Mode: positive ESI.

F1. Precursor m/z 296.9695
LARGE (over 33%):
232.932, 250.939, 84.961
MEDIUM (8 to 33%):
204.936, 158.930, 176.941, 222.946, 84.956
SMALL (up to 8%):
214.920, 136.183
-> Likely inorganic or metal-containing ion. (p = 0.80). Elutes at 391 s.

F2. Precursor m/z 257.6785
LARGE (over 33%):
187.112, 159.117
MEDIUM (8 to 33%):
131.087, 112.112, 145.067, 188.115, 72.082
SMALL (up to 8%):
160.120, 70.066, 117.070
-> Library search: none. No formula scored well. Elutes at 394 s.

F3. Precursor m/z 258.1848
LARGE (over 33%):
258.185 [precursor], 187.112 [C13H15O+ loss of C4H9N]
MEDIUM (8 to 33%):
159.117 [C12H15+ loss of C5H9NO], 131.086 [C10H11+ loss of C7H13NO], 112.112 [C7H14N+ loss of C10H10O], 145.065 [C10H9O+ loss of C7H15N]
SMALL (up to 8%):
188.115, 117.070 [C9H9+ loss of C8H15NO], 72.082 [C4H10N+ loss of C13H14O], 160.122
-> [M+H]+ of C17H23NO; best candidate, uncertain: 1-(2,3-dihydro-1H-inden-5-yl)-2-pyrrolidin-1-ylbutan-1-one, CCC(C(=O)c1ccc2c(c1)CCC2)N1CCCC1. (p = 0.51). Elutes at 406 s.
Candidates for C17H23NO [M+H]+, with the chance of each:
1-(2,3-dihydro-1H-inden-5-yl)-2-pyrrolidin-1-ylbutan-1-one, CCC(C(=O)c1ccc2c(c1)CCC2)N1CCCC1 (0.51)
other (0.49)

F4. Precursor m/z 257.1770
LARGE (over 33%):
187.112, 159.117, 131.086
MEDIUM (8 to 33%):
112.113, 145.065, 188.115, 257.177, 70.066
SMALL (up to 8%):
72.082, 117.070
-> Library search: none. Tentative formulas, best first: C15H21N4+ (82% of fragment height). If right, neutral C15H20N4, [M+H]+. Assuming C15H21N4+: peaks explained: 159.117 C12H15+, 131.086 C10H11+, 117.070 C9H9+, 112.113 C7H14N+, 72.082 C4H10N+, 70.066 C4H8N+. Elutes at 410 s.

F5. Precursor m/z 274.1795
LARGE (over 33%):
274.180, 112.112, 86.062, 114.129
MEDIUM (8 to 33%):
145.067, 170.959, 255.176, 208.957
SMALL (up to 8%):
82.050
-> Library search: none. Tentative formulas, best first: C17H24NO2+ (70% of fragment height). If right, neutral C17H23NO2, [M+H]+. Assuming C17H24NO2+: assigned ions: 145.067 C10H9O+, 114.129 C7H16N+, 112.112 C7H14N+, 86.062 C4H8NO+. Elutes at 411 s.

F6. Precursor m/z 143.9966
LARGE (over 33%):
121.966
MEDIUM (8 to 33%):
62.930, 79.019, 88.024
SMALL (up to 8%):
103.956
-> Likely inorganic or metal-containing ion. (p = 0.80). Elutes at 420 s.

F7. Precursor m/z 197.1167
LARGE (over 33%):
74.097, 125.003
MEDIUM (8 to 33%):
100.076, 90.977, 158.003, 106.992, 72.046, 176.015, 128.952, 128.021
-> Ion formula probably C11H17O3+. This ion alone may not settle the call. Much of the strong signal is not assigned to this ion. Elutes at 422 s.

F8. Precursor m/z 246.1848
LARGE (over 33%):
228.175 [C16H22N+ loss of H2O], 246.185 [precursor], 131.086 [C10H11+ loss of C6H13NO], 186.128 [C13H16N+ loss of C3H8O]
MEDIUM (8 to 33%):
185.120, 229.178, 200.143 [C14H18N+ loss of C2H6O], 201.128 [C14H17O+ loss of C2H7N], 199.135, 158.098 [C11H12N+ loss of C5H12O]
-> [M+H]+ of C16H23NO; best candidate, uncertain: 1-(2,3-dihydro-1H-inden-5-yl)-2-(ethylamino)pentan-1-one, CCCC(NCC)C(=O)c1ccc2c(c1)CCC2. (p = 0.57). Elutes at 432 s.
Candidates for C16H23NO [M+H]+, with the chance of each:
1-(2,3-dihydro-1H-inden-5-yl)-2-(ethylamino)pentan-1-one, CCCC(NCC)C(=O)c1ccc2c(c1)CCC2 (0.57)
other (0.43)

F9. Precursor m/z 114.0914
LARGE (over 33%):
114.092 [precursor], 71.030, 74.097
MEDIUM (8 to 33%):
72.081 [C4H10N+ loss of C2H2O], 80.036, 96.081 [C6H10N+ loss of H2O]
SMALL (up to 8%):
72.029, 69.046, 70.066 [C4H8N+ loss of C2H4O], 69.071 [C5H9+ loss of CH3NO]
-> C6H12NO+; most likely C6H11NO as [M+H]+. No structure assigned. (p = 0.98). Elutes at 441 s.
Candidates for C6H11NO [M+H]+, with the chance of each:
Caprolactam, OC1=NCCCCC1 (0.39)
azepan-4-one, O=C1CCCNCC1 (0.03)
2-Acetylpyrrolidine, CC(=O)C1CCCN1 (0.03)
other (0.55)

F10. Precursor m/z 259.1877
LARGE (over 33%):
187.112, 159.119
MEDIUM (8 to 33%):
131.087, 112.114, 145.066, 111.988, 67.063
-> [M+H]+ of C17H23NO; best candidate, uncertain: 1-(2,3-dihydro-1H-inden-5-yl)-2-pyrrolidin-1-ylbutan-1-one, CCC(C(=O)c1ccc2c(c1)CCC2)N1CCCC1. What was isolated is the M+1 isotope of that ion. (p = 0.63). Elutes at 458 s.

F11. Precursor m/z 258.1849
LARGE (over 33%):
258.185 [precursor], 187.112 [C13H15O+ loss of C4H9N]
MEDIUM (8 to 33%):
159.117 [C12H15+ loss of C5H9NO], 131.087 [C10H11+ loss of C7H13NO], 112.112 [C7H14N+ loss of C10H10O], 145.065 [C10H9O+ loss of C7H15N]
SMALL (up to 8%):
188.118, 160.122, 117.072 [C9H9+ loss of C8H15NO], 70.067 [C4H8N+ loss of C13H16O]
-> [M+H]+ of C17H23NO; best candidate, uncertain: 1-(2,3-dihydro-1H-inden-5-yl)-2-pyrrolidin-1-ylbutan-1-one, CCC(C(=O)c1ccc2c(c1)CCC2)N1CCCC1. (p = 0.51). Elutes at 468 s.
Candidates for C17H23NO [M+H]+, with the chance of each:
1-(2,3-dihydro-1H-inden-5-yl)-2-pyrrolidin-1-ylbutan-1-one, CCC(C(=O)c1ccc2c(c1)CCC2)N1CCCC1 (0.51)
other (0.49)

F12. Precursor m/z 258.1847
LARGE (over 33%):
258.185 [precursor], 187.112 [C13H15O+ loss of C4H9N]
MEDIUM (8 to 33%):
159.117 [C12H15+ loss of C5H9NO], 131.086 [C10H11+ loss of C7H13NO], 112.113 [C7H14N+ loss of C10H10O], 145.065 [C10H9O+ loss of C7H15N]
SMALL (up to 8%):
188.118, 117.071 [C9H9+ loss of C8H15NO], 229.149, 70.066 [C4H8N+ loss of C13H16O]
-> [M+H]+ of C17H23NO; best candidate, uncertain: 1-(2,3-dihydro-1H-inden-5-yl)-2-pyrrolidin-1-ylbutan-1-one, CCC(C(=O)c1ccc2c(c1)CCC2)N1CCCC1. (p = 0.51). Elutes at 500 s.
Candidates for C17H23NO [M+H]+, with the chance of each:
1-(2,3-dihydro-1H-inden-5-yl)-2-pyrrolidin-1-ylbutan-1-one, CCC(C(=O)c1ccc2c(c1)CCC2)N1CCCC1 (0.51)
other (0.49)

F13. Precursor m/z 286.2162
LARGE (over 33%):
286.217 [precursor]
MEDIUM (8 to 33%):
145.101 [C11H13+ loss of C8H15NO], 215.147, 126.129 [C8H16N+ loss of C11H12O], 159.082 [C11H11O+ loss of C8H17N]
SMALL (up to 8%):
131.087 [C10H11+ loss of C9H17NO], 146.106, 114.093, 58.011
-> [M+H]+ of C19H27NO; best candidate, uncertain: TH-PVP, CCCC(C(=O)c1ccc2c(c1)CCCC2)N1CCCC1. (p = 0.54). Elutes at 514 s.
Candidates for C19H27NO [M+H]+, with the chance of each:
TH-PVP, CCCC(C(=O)c1ccc2c(c1)CCCC2)N1CCCC1 (0.54)
other (0.46)

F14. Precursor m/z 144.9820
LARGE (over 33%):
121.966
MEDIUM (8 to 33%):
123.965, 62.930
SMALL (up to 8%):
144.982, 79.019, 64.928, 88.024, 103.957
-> Likely inorganic or metal-containing ion. (p = 0.80). Elutes at 529 s.

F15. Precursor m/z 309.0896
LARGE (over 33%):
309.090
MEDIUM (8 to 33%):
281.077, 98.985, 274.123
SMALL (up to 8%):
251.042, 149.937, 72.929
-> Ion formula C17H14ClN4+; adduct and structure open. Elutes at 532 s.

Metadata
Study organism: Law enforcement seizures, Powder
Preparation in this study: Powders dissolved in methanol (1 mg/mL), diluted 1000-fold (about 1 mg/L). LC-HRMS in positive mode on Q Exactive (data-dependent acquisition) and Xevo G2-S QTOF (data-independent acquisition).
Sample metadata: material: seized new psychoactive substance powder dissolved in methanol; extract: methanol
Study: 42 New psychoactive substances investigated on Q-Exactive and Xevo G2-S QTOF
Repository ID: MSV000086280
